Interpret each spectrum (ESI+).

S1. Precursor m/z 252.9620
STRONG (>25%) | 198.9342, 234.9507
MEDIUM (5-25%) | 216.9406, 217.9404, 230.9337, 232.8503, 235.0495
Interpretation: Likely inorganic or metal-containing ion. Elutes at 1.7 min.

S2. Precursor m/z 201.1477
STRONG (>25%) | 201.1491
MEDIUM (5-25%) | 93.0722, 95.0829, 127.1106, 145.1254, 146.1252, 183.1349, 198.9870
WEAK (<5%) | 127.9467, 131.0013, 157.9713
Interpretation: Likely formula C11H20O3 ([M+H]+, ion C11H21O3+). Elutes at 4.1 min.

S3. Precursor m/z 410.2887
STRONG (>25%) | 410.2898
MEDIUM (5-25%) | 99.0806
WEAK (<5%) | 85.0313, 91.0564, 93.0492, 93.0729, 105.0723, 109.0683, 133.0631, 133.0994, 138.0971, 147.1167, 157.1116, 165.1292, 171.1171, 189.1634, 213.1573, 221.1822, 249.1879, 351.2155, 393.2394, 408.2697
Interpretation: Composition C21H41NNaO5+; not identified further. This ion alone may not settle the call. Elutes at 4.5 min.

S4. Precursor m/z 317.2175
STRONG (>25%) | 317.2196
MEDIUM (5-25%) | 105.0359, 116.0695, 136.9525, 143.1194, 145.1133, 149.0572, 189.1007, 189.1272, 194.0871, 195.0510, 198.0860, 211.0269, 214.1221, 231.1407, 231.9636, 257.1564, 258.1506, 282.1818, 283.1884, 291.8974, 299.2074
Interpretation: Losses from the precursor: H2O to 299.2074, H2O + NH3 to 282.1818. Fragments with one fitting formula: 116.0695 C5H10NO2+. No formula scored well. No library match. Elutes at 2.1 min.

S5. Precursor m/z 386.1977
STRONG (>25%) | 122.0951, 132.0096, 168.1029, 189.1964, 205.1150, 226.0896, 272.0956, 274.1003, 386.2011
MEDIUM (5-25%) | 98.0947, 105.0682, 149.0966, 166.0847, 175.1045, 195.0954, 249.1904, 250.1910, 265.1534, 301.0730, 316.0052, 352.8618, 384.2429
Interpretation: Fragments with one fitting formula: 98.0947 C6H12N+. No formula scored well. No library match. Elutes at 3.6 min.

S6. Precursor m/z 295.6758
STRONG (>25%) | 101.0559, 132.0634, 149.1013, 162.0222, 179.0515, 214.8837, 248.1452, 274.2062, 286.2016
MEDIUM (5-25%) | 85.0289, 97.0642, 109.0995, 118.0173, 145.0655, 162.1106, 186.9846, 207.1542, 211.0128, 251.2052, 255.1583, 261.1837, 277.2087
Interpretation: Fragments with one fitting formula: 85.0289 C4H5O2+. No formula scored well. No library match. Elutes at 3.4 min.

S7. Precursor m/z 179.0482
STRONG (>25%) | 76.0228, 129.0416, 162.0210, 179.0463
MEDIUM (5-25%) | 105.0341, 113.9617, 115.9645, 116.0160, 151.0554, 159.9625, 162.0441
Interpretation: [M+H]+ of C5H10N2O3S; a weak lead is Cys-gly, NC(CS)C(=O)NCC(=O)O or something close to it. Elutes at 2.2 min.
Possible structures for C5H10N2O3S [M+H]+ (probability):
  Cys-gly, NC(CS)C(=O)NCC(=O)O 63%
  none of these 37%
Assigned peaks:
  m/z 76.0228 C2H6NS+ (C3H5NO3 lost)
  m/z 116.0160 C4H6NOS+ (CH5NO2 lost)
  m/z 151.0554 C4H11N2O2S+ (CO lost)
  m/z 162.0210 C5H8NO3S+ (NH3 lost)

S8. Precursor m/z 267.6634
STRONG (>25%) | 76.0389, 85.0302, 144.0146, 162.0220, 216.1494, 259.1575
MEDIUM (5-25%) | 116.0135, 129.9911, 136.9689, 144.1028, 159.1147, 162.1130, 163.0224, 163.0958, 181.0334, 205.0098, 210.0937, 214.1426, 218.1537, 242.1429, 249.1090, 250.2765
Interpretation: No formula scored well. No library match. Elutes at 3.7 min.

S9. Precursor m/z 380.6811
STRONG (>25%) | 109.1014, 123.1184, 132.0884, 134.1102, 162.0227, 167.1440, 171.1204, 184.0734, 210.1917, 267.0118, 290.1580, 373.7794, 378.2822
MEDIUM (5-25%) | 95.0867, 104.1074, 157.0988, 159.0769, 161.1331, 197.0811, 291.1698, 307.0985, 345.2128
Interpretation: Fragments with one fitting formula: 123.1184 C9H15+, 104.1074 C5H14NO+, 95.0867 C7H11+. Commonly read as 104.1074 (choline), though other structures fit. No formula scored well. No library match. Elutes at 4.0 min.

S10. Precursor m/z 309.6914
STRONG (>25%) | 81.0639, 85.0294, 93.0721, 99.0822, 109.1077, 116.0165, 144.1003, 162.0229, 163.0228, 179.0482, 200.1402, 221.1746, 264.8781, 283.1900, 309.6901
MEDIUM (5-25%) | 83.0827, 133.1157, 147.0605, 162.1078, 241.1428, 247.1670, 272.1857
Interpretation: Fragments with one fitting formula: 99.0822 C6H11O+, 85.0294 C4H5O2+. No formula scored well. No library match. Elutes at 3.7 min.

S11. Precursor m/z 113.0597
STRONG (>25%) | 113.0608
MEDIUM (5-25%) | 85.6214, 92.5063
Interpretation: Tentative composition C6H9O2+. May be an in-source fragment. Elutes at 4.5 min.

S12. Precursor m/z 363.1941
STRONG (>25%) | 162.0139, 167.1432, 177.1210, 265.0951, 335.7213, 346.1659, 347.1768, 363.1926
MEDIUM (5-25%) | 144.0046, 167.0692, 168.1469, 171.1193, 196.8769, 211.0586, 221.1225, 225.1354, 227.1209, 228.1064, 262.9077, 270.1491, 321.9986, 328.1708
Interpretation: Losses from the precursor: NH3 to 346.1659. Candidate ion formulas, none certain: C16H31N2O5S+ (score 0.37, explains 63%). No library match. Elutes at 3.9 min.

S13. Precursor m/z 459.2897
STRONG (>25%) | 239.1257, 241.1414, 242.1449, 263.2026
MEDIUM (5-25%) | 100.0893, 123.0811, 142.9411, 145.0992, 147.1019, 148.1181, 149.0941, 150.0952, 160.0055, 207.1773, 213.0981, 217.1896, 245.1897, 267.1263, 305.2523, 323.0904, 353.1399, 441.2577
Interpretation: Tentative composition C23H43N2O5S+. This ion alone may not settle the call. Elutes at 4.3 min.
Assigned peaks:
  m/z 123.0811 C8H11O+
  m/z 147.1019 C7H15O3+
  m/z 149.0941 C5H13N2O3+
  m/z 150.0952 C6H16NOS+
  m/z 160.0055 C5H6NO3S+
  m/z 217.1896 C11H25N2O2+
  m/z 239.1257 C13H19O4+
  m/z 241.1414 C13H21O4+
  m/z 245.1897 C17H25O+
  m/z 267.1263 C11H23O5S+ (C12H20N2 lost)
  m/z 305.2523 C17H37O2S+ (C6H6N2O3 lost)

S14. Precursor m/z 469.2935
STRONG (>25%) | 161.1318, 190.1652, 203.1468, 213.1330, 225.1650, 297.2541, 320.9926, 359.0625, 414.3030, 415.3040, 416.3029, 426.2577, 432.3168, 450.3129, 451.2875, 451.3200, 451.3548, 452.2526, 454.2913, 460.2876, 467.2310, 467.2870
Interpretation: Tentative composition C29H41O5+. Much of the strong signal is not assigned to this ion. Elutes at 4.8 min.

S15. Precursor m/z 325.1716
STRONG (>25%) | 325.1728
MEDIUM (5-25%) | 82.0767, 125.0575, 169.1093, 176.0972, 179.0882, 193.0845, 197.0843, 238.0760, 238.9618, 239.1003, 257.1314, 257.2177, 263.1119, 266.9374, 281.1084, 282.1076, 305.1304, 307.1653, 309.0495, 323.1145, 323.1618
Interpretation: Tentative composition C14H26N2NaO5+. This ion alone may not settle the call. Elutes at 2.9 min.

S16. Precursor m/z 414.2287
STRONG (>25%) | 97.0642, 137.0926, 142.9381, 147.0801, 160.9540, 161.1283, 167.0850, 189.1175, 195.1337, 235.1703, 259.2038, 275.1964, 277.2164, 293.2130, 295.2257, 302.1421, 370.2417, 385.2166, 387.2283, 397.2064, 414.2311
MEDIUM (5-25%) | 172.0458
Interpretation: Losses from the precursor: CO2 to 370.2417. No formula scored well. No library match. Elutes at 4.2 min.

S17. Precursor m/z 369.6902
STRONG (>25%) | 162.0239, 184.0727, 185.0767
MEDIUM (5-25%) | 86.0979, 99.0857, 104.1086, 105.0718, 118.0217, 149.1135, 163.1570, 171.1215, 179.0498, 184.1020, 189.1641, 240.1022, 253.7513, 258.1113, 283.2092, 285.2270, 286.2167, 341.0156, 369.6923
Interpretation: Fragments with one fitting formula: 163.1570 C6H19N4O+, 104.1086 C5H14NO+, 86.0979 C5H12N+. Commonly read as 104.1086 (choline), though other structures fit. No formula scored well. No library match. Elutes at 3.9 min.

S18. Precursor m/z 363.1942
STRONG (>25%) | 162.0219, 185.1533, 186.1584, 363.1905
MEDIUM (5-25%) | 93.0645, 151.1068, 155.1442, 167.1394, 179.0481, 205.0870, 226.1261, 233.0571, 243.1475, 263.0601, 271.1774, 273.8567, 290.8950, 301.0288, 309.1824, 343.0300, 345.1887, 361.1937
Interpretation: Candidate ion formulas, none certain: C16H31N2O5S+ (score 0.24, explains 57%). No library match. Elutes at 3.1 min.

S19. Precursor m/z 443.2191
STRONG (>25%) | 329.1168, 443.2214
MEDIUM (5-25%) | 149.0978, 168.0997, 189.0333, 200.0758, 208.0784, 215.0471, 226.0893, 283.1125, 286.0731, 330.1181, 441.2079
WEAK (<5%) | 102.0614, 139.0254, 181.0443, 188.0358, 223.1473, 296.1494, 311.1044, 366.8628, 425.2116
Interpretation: Candidate ion formulas, none certain: C21H35N2O6S+ (score 0.15, explains 91%). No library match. Elutes at 3.5 min.

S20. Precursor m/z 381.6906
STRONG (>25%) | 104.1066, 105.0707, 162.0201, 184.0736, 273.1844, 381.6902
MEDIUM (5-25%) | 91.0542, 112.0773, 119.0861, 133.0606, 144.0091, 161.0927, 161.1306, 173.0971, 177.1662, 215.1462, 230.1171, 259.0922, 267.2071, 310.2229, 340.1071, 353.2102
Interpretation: Fragments with one fitting formula: 112.0773 C6H10NO+, 104.1066 C5H14NO+. Commonly read as 104.1066 (choline), though other structures fit. No formula scored well. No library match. Elutes at 4.0 min.

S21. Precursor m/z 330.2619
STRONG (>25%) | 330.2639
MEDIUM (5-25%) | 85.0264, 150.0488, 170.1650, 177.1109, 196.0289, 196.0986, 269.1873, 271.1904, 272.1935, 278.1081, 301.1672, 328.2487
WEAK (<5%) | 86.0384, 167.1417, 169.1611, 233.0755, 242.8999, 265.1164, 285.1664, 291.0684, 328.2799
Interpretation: Tentative composition C18H36NO4+. A better scan would help confirm this. Elutes at 4.5 min.

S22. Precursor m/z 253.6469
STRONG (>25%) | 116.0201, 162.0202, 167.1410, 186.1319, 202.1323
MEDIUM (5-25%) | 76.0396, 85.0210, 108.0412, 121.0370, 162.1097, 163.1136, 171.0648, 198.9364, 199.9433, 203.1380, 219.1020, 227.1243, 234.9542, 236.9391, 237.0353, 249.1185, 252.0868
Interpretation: No formula scored well. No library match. Elutes at 3.1 min.

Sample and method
Species: Homo sapiens
Acquired on: maXis
Preparation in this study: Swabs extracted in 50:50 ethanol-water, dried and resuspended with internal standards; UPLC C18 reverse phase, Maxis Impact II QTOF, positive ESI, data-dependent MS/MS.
Sample metadata: time: Week 6; method: reverse phase C18, positive ESI, Maxis Impact II; clinical group: healthy; material: skin swab, armpit
Dataset: Lululemon clothes study
